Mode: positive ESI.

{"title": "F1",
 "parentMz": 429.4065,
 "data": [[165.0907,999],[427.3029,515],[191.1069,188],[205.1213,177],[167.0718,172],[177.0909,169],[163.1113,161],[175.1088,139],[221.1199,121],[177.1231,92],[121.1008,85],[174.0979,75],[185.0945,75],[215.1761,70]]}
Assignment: Fragments with one fitting formula: 165.0907 C10H13O2+, 163.1113 C11H15O+, 121.1008 C9H13+. Retention 9.4 min.

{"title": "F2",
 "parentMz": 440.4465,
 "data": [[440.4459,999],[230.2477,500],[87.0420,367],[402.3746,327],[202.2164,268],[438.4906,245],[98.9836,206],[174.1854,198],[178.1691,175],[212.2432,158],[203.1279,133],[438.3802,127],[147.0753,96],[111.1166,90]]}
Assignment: Ion formula probably C28H58NO2+. Retention 9.5 min.

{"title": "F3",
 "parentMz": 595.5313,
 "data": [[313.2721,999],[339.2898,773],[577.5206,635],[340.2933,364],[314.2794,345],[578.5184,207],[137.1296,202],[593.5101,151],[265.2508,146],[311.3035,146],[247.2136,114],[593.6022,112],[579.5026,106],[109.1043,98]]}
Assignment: Ion formula probably C37H71O5+. Retention 10.1 min.

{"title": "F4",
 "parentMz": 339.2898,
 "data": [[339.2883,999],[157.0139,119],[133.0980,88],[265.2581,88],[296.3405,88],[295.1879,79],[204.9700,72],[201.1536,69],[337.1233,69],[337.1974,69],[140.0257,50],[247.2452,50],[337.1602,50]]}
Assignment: Ion formula probably C21H39O3+. May be an in-source fragment. Retention 10.1 min.

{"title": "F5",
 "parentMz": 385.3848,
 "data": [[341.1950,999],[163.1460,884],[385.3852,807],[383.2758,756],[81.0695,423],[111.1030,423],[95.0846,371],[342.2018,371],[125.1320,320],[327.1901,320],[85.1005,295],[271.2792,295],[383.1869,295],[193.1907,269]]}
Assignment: Fragments with one fitting formula: 125.1320 C9H17+, 95.0846 C7H11+, 85.1005 C6H13+, 81.0695 C6H9+. Retention 10.2 min.

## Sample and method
Organism: Homo sapiens
Acquired on: maXis impact HD
Preparation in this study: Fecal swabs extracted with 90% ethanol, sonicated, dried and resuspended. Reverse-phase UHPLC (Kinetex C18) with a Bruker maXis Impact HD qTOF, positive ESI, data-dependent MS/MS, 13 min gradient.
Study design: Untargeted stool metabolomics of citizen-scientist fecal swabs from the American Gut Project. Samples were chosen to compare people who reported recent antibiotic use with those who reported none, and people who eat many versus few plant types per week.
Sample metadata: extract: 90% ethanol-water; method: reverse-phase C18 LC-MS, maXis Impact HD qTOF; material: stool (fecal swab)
Study: American Gut Phase 1 - Metabolomics
Tags: human, stool, fecal, metabolome
